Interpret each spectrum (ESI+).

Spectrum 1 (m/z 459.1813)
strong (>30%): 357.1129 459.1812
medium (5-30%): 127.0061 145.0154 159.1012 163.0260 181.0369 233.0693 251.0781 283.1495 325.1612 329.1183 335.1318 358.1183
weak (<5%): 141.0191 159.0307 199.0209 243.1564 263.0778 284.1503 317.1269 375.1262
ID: The ion is C19H32NaO11+. A better scan would help confirm this. Retention time: 5.0 min.

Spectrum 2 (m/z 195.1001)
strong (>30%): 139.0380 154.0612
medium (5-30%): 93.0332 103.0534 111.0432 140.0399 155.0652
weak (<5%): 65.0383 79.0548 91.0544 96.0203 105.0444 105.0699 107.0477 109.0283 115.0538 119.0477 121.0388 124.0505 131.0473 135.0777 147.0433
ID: The ion is C11H15O3+. Confidence 1.00. Retention time: 5.1 min.
Annotated peaks: 154.0612 C8H10O3+•; 139.0380 C7H7O3+ (C4H8 lost); 111.0432 C6H7O2+ (C5H8O lost); 107.0477 C7H7O+ (C4H8O2 lost); 103.0534 C8H7+ (C3H8O3 lost); 93.0332 C6H5O+; 91.0544 C7H7+

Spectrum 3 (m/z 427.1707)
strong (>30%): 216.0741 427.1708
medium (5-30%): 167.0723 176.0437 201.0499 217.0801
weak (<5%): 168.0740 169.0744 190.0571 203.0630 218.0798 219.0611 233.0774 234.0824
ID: Likely formula C22H28O7 ([M+Na]+, ion C22H28NaO7+). Confidence 0.84. Retention time: 5.9 min.
Possible structures for C22H28O7 [M+Na]+ (probability): C=CCc1cc(OC)c(OC(C)C(O)c2cc(OC)c(O)c(OC)c2)c(OC)c1 (0.17); C=CCc1cc(OC)c(OC(C)C(O)c2cc(O)c(OC)c(OC)c2)c(OC)c1 (0.12); other (0.71)
Annotated peaks: 427.1708 precursor; 219.0611 C10H12NaO4+; 216.0741 C11H13NaO3+•; 201.0499 C10H10NaO3+

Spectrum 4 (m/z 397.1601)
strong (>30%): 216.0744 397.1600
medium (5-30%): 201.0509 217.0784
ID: [M+Na]+ of C21H26O6, probably C=CCc1cc(OC)c(OC(C)C(O)c2ccc(O)c(OC)c2)c(OC)c1. Confidence 0.78. Retention time: 6.0 min.
Possible structures for C21H26O6 [M+Na]+ (probability): C=CCc1cc(OC)c(OC(C)C(O)c2ccc(O)c(OC)c2)c(OC)c1 (0.78); other (0.22)
Annotated peaks: 397.1600 precursor; 216.0744 C11H13NaO3+•; 201.0509 C10H10NaO3+

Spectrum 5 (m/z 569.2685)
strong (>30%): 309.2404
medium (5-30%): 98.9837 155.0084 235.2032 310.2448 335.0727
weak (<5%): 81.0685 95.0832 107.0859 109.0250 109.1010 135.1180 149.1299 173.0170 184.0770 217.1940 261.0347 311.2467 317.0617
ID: Tentatively the lipid LPI 16:2 (C25H45O12P, [M+H]+). Confidence 0.60. Retention time: 6.1 min.
Annotated peaks: 335.0727 C9H20O11P+; 309.2404 C19H33O3+; 261.0347 C6H14O9P+; 235.2032 C16H27O+; 109.1010 C8H13+; 98.9837 H4O4P+

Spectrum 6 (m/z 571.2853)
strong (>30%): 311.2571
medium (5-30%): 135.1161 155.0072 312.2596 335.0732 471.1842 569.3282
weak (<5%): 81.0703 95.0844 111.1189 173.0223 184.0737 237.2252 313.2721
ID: Tentatively the lipid LPI 16:1 (C25H47O12P, [M+H]+). Confidence 0.62. Retention time: 6.3 min.
Annotated peaks: 335.0732 C9H20O11P+; 313.2721 C19H37O3+; 311.2571 C19H35O3+; 135.1161 C10H15+

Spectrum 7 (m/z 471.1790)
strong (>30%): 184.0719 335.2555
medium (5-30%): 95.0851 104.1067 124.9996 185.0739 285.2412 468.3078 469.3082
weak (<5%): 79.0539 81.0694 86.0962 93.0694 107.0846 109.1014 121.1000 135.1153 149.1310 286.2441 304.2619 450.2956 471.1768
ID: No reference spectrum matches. No formula scored well. Small ions: 104.1067 C5H14NO+, 95.0851 C7H11+. Retention time: 6.4 min.

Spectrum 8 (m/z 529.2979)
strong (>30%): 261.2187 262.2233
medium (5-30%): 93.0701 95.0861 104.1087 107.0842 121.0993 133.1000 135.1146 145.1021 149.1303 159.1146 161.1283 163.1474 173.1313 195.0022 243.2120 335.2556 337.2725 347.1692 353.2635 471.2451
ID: Likely formula C27H44O10 ([M+H]+, ion C27H45O10+). Confidence 0.86. Retention time: 6.9 min.
Annotated peaks: 347.1692 C16H27O8+; 337.2725 C21H37O3+; 335.2556 C21H35O3+; 261.2187 C18H29O+; 173.1313 C13H17+; 163.1474 C12H19+; 133.1000 C10H13+; 107.0842 C8H11+; 95.0861 C7H11+; 93.0701 C7H9+

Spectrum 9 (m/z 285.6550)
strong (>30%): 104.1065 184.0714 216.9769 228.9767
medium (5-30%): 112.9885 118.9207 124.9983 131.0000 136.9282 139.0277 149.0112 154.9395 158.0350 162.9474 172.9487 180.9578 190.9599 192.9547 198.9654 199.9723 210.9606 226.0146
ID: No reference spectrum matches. No formula scored well. Retention time: 7.0 min.

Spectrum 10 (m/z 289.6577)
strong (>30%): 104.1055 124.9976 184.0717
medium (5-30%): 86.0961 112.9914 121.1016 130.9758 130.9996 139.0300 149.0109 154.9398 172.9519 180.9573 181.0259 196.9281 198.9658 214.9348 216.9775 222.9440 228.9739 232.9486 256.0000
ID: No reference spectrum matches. No formula scored well. Small ions: 86.0961 C5H12N+. Retention time: 7.2 min.

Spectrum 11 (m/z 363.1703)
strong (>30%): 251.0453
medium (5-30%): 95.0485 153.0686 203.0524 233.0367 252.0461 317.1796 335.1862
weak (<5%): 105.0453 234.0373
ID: [M+H]+ of C20H27O4P, probably 2-Ethylhexyl diphenyl phosphate, CCCCC(CC)COP(=O)(Oc1ccccc1)Oc1ccccc1. Confidence 0.85. Retention time: 8.2 min.
Possible structures for C20H27O4P [M+H]+ (probability): 2-Ethylhexyl diphenyl phosphate, CCCCC(CC)COP(=O)(Oc1ccccc1)Oc1ccccc1 (0.85); octyl diphenyl phosphate, CCCCCCCCOP(=O)(Oc1ccccc1)Oc1ccccc1 (0.04); other (0.11)
Annotated peaks: 251.0453 C12H12O4P+; 233.0367 C12H10O3P+; 153.0686 C12H9+; 95.0485 C6H7O+

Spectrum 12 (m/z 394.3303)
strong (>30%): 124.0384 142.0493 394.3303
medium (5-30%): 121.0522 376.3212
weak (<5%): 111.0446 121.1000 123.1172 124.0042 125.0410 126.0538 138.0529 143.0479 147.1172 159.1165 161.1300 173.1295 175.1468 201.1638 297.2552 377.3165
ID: Best ion formula, uncertain: C24H44NO3+. Confidence 0.53. Retention time: 9.2 min.
Annotated peaks: 394.3303 precursor; 376.3212 C24H42NO2+ (H2O lost); 143.0479 C10H7O+; 142.0493 C6H8NO3+; 124.0384 C6H6NO2+

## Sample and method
Source given for the study: food metagenome
Mass spectrometer: maXis
Material: baby food mashed banana
Method: dilution 1x
Project: GFOP - subsets - Qemistree
